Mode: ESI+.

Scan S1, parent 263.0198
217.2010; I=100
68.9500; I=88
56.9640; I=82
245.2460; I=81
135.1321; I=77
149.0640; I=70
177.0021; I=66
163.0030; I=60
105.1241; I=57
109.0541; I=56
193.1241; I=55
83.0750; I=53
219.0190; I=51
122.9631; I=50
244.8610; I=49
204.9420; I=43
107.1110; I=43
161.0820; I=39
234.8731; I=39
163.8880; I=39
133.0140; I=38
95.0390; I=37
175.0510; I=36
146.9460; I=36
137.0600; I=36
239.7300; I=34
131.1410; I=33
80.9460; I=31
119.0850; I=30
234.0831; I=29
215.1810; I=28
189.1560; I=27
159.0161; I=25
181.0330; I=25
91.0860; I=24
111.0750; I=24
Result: No formula scored well. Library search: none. Observed at 159 s.

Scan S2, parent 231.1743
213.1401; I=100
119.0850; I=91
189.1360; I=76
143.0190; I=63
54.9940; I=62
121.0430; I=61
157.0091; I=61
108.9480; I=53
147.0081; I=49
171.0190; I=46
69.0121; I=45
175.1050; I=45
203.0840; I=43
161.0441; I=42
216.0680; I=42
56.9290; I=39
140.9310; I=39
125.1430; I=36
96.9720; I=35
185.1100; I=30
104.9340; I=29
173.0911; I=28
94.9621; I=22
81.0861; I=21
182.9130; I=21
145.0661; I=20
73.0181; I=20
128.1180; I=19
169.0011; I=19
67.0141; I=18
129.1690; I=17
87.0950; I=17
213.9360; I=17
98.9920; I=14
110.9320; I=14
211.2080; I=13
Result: No formula scored well. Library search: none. Observed at 157 s.

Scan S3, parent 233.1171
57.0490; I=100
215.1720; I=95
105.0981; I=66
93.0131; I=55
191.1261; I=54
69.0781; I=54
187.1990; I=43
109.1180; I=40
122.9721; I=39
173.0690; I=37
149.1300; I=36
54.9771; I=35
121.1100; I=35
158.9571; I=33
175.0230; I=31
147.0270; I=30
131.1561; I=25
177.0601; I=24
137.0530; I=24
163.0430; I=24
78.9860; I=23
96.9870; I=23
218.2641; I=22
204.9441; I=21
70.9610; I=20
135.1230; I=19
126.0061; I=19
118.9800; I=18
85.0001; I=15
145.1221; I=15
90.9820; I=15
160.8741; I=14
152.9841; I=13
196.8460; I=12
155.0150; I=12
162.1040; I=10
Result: Best ion formula, uncertain: C14H17O3+. Another ion of the same compound would help confirm this. Some main peaks are unassigned, so the spectrum may be mixed. Observed at 159 s.

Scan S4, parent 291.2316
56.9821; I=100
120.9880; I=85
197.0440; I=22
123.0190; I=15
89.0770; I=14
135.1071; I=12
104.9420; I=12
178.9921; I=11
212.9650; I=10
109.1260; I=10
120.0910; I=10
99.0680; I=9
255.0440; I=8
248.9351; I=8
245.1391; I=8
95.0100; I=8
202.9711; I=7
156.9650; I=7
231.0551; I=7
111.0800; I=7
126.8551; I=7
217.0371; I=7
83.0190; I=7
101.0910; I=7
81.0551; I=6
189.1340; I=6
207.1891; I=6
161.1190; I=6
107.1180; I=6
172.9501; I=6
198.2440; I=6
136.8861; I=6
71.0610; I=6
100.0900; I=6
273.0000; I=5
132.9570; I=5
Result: Best ion formula, uncertain: C19H31O2+. A better scan would help confirm this. Some main peaks are unassigned, so the spectrum may be mixed. Observed at 160 s.

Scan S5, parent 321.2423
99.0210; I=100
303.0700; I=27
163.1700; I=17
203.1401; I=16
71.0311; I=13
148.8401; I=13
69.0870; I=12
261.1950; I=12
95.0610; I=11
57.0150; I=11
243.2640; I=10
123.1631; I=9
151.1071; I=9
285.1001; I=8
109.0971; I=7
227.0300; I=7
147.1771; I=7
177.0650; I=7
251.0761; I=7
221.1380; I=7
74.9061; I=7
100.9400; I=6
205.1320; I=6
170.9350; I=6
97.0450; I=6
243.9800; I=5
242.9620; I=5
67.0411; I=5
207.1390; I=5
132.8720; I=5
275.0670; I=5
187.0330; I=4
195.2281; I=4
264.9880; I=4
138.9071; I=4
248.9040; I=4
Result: Best ion formula, uncertain: C20H33O3+. Some main peaks are unassigned, so the spectrum may be mixed. Observed at 159 s.

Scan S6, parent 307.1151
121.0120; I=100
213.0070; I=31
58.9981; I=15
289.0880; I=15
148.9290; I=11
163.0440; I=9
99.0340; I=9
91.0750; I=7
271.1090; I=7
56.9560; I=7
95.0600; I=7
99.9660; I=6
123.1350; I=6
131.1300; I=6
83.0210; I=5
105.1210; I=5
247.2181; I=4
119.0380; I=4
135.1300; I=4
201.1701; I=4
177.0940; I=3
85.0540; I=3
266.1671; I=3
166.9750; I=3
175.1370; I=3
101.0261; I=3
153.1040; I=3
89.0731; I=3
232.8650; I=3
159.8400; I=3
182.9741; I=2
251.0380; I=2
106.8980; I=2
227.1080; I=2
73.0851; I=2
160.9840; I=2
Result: No formula scored well. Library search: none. Observed at 161 s.

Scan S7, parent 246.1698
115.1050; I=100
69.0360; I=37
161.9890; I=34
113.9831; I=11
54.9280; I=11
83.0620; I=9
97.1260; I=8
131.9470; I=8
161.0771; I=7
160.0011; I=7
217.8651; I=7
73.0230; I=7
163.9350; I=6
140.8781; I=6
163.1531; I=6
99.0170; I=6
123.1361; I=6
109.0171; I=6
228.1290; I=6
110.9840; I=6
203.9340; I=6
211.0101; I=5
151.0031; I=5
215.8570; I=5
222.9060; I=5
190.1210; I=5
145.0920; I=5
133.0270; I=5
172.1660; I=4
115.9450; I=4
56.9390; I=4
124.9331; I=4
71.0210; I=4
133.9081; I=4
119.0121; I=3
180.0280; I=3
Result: Best ion formula, uncertain: C12H24NO4+. Some main peaks are unassigned, so the spectrum may be mixed. Observed at 159 s.

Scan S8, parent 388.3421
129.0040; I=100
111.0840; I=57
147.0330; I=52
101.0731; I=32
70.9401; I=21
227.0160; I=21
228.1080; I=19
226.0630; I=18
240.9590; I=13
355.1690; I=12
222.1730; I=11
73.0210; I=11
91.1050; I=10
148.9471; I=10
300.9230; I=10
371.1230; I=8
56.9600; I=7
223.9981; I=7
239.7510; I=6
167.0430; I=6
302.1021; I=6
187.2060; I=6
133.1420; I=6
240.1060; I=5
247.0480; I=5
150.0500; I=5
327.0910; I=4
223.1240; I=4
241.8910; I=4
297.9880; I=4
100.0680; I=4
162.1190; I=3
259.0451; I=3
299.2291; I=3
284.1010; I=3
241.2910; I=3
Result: Best ion formula, uncertain: C22H46NO4+. A better scan would help confirm this. Some main peaks are unassigned, so the spectrum may be mixed. Observed at 160 s.

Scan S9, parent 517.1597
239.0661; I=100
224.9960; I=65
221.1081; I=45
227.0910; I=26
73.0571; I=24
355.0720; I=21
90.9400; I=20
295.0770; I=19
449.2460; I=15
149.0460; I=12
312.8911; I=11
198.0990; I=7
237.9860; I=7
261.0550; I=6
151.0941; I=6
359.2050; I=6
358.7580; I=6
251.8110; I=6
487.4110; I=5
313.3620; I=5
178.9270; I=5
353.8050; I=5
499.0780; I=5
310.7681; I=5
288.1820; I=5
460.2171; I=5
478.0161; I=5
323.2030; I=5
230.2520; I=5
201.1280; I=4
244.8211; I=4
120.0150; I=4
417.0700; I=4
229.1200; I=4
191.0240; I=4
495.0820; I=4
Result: Formula candidates: C20H29N4O10S+, score 0.08. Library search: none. Observed at 160 s.

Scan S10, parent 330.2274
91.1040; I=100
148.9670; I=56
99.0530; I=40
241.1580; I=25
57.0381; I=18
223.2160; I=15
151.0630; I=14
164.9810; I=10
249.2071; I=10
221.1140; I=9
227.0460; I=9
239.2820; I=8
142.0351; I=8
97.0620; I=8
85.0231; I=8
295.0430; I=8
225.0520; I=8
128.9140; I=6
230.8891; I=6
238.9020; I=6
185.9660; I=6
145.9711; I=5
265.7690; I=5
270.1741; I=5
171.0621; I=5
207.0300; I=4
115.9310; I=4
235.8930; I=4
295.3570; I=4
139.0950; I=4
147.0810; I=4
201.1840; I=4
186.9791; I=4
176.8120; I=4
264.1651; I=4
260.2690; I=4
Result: Best ion formula, uncertain: C17H32NO5+. Some main peaks are unassigned, so the spectrum may be mixed. Observed at 160 s.

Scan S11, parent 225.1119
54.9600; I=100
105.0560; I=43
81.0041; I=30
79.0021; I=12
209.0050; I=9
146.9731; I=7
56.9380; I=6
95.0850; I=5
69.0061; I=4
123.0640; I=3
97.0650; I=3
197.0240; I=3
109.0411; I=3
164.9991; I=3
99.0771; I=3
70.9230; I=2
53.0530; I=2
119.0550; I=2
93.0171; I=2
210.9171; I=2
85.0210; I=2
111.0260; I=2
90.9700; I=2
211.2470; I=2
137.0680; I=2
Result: The ion is C12H17O4+. A better scan would help confirm this. Observed at 162 s.

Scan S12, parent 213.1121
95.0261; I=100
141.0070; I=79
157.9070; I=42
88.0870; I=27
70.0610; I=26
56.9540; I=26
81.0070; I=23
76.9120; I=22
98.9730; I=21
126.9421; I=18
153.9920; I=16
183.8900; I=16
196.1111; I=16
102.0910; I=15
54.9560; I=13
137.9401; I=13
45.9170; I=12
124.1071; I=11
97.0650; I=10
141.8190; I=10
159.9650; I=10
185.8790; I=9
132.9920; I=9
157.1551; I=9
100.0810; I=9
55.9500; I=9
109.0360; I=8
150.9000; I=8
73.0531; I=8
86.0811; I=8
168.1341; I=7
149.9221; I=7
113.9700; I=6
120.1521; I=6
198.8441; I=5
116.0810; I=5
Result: No formula scored well. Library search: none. Observed at 161 s.

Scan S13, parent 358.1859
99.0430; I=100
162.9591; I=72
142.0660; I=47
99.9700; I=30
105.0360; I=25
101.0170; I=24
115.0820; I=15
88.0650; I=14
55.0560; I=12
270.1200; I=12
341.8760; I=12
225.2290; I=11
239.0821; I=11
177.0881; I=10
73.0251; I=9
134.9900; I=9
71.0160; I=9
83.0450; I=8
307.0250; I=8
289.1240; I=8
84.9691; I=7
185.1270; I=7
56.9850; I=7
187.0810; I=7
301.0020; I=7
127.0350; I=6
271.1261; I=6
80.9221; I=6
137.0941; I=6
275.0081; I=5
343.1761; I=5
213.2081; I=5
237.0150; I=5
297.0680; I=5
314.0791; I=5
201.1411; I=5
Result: Best ion formula, uncertain: C17H28NO7+. Some main peaks are unassigned, so the spectrum may be mixed. Observed at 160 s.

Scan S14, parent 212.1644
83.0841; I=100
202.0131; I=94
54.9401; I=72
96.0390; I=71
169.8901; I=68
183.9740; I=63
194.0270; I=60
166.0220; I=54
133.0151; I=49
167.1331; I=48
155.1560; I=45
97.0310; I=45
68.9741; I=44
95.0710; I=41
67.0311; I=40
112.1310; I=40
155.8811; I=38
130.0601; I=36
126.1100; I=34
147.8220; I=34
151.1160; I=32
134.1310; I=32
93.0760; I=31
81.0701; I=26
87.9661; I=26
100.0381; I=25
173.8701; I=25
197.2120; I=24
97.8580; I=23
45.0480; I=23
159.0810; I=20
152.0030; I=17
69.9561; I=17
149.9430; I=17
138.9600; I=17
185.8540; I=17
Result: Best ion formula, uncertain: C12H22NO2+. Observed at 160 s.

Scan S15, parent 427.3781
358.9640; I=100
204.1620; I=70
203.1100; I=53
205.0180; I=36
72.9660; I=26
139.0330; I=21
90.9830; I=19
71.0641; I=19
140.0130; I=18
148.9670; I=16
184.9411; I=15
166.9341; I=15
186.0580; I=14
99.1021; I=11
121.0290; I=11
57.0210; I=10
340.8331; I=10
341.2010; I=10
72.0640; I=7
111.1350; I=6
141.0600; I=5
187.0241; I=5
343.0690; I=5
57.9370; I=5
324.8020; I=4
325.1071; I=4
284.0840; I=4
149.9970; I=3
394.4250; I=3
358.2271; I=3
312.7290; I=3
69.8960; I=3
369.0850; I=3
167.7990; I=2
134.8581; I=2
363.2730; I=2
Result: The ion is C26H51O4+. A better scan would help confirm this. Some main peaks are unassigned, so the spectrum may be mixed. Observed at 162 s.

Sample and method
Organism: Homo sapiens
Mass spectrometer: Orbitrap Eclipse
Study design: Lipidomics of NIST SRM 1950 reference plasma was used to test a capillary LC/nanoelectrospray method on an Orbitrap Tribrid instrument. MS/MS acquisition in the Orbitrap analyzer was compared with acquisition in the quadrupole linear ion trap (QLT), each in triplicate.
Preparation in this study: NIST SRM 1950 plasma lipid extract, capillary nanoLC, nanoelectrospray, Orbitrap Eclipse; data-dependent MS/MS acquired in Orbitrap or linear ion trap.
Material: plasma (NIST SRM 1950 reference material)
Method: MS/MS in quadrupole linear ion trap
Data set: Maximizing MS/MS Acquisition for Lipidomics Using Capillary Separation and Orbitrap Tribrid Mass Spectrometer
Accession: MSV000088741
